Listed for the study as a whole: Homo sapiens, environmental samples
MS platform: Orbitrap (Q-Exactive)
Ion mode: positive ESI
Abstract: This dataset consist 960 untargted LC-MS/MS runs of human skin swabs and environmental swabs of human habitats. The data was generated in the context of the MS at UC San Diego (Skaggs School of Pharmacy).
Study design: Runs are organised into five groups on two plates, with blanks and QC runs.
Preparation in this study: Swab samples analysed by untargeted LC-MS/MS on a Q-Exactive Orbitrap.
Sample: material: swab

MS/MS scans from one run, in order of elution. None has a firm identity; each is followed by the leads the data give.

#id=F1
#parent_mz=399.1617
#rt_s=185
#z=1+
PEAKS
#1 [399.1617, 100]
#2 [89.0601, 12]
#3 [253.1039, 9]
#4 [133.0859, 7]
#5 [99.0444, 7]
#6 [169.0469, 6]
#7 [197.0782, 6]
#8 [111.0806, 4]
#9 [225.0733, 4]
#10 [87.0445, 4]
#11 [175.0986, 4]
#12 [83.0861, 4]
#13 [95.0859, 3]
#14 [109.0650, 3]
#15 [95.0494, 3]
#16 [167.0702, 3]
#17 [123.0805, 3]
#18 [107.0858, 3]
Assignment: Ion C17H28NaO9+, likely [M+Na]+ of C17H28O9; structure open. This ion alone may not settle the call.
Annotated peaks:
399.1617 = precursor
253.1039 = C11H18NaO5+
225.0733 = C9H14NaO5+
197.0782 = C8H14NaO4+
169.0469 = C6H10NaO4+
167.0702 = C9H11O3+
133.0859 = C6H13O3+
111.0806 = C7H11O+
109.0650 = C7H9O+
107.0858 = C8H11+
99.0444 = C5H7O2+
95.0859 = C7H11+
95.0494 = C6H7O+
89.0601 = C4H9O2+
87.0445 = C4H7O2+
83.0861 = C6H11+

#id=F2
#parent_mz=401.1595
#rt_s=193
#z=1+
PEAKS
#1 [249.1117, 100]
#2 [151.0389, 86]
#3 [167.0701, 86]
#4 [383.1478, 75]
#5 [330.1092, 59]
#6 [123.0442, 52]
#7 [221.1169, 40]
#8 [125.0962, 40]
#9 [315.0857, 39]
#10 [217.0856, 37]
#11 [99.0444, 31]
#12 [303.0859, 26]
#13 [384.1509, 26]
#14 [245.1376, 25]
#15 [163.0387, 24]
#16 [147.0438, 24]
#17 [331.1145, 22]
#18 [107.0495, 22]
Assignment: Ion formula probably C22H25O7+. This scan alone may not settle the call.
Annotated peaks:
383.1478 = C22H23O6+ loss of H2O
330.1092 = C18H18O6+•
315.0857 = C17H15O6+ loss of C5H10O
303.0859 = C16H15O6+ loss of C6H10O
249.1117 = C14H17O4+
221.1169 = C13H17O3+
217.0856 = C13H13O3+
167.0701 = C9H11O3+
163.0387 = C9H7O3+
151.0389 = C8H7O3+
147.0438 = C9H7O2+
123.0442 = C7H7O2+
107.0495 = C7H7O+
99.0444 = C5H7O2+

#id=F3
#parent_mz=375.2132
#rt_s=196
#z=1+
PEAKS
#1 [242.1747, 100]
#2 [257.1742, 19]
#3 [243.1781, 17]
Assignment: Candidate ion formulas, none certain: C17H31N2O7+ (score 0.08, explains 84%).

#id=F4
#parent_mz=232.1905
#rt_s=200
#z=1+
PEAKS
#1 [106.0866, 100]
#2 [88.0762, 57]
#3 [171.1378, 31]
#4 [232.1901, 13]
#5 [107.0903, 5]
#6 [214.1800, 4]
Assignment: Likely N,N-bis(2-hydroxyethyl)octanamide, CCCCCCCC(=O)N(CCO)CCO (C12H25NO3, [M+H]+).
Annotated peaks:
232.1901 = precursor
214.1800 = C12H24NO2+ loss of H2O
171.1378 = C10H19O2+ loss of C2H7NO
106.0866 = C4H12NO2+ (piece *N(CCO)CCO)
88.0762 = C4H10NO+
Chance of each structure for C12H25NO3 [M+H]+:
N,N-bis(2-hydroxyethyl)octanamide, CCCCCCCC(=O)N(CCO)CCO (0.78)
other (0.22)

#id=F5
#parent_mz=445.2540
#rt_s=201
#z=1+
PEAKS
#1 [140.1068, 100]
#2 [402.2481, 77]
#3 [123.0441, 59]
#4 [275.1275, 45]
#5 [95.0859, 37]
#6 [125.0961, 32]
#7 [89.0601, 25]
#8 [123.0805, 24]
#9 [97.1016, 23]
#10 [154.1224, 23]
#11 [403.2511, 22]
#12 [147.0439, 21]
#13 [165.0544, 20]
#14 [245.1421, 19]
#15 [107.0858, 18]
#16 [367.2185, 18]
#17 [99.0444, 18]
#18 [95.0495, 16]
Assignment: Mass differences fit HNCO to 402.2481. Small ions: 123.0441 C7H7O2+, 107.0858 C8H11+, 99.0444 C5H7O2+, 97.1016 C7H13+, 95.0859 C7H11+, 95.0495 C6H7O+, 89.0601 C4H9O2+.

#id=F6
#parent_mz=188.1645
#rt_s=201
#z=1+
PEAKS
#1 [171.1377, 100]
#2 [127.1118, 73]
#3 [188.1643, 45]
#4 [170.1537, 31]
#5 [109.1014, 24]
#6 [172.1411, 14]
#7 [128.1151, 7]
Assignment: [M+H]+ of C10H21NO2; best candidate, uncertain: NAE 8:0, CCCCCCCC(=O)NCCO.
Annotated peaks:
188.1643 = precursor
171.1377 = C10H19O2+ loss of NH3
170.1537 = C10H20NO+ loss of H2O
127.1118 = C8H15O+ loss of C2H7NO
109.1014 = C8H13+ loss of C2H9NO2
Chance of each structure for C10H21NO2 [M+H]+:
NAE 8:0, CCCCCCCC(=O)NCCO (0.55)
2-aminoethyl octanoate, CCCCCCCC(=O)OCCN (in silico) (0.03)
other (0.42)

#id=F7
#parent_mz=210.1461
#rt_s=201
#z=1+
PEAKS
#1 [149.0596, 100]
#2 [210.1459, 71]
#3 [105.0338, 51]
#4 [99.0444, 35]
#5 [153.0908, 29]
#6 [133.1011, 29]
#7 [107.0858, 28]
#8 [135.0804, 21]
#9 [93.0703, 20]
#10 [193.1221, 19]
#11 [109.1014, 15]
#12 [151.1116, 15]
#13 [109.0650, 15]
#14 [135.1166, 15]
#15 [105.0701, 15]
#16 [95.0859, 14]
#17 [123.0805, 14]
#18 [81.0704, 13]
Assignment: Ion formula C10H21NNaO2+; adduct and structure open. This ion alone may not settle the call.

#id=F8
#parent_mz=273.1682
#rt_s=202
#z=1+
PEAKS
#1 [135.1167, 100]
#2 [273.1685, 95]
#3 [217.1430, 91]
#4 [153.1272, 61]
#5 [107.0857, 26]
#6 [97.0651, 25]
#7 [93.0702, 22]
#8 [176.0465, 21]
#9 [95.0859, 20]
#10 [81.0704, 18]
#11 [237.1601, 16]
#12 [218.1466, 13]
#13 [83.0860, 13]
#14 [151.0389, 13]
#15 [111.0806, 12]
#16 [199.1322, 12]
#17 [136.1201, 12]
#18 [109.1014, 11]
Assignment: Ion formula probably C14H25O5+. This scan alone may not settle the call.
Annotated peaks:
273.1685 = precursor
217.1430 = C11H21O4+ loss of C3H4O
199.1322 = C11H19O3+ loss of C3H6O2
153.1272 = C10H17O+
135.1167 = C10H15+
111.0806 = C7H11O+
109.1014 = C8H13+
107.0857 = C8H11+
97.0651 = C6H9O+
95.0859 = C7H11+
93.0702 = C7H9+
83.0860 = C6H11+
81.0704 = C6H9+
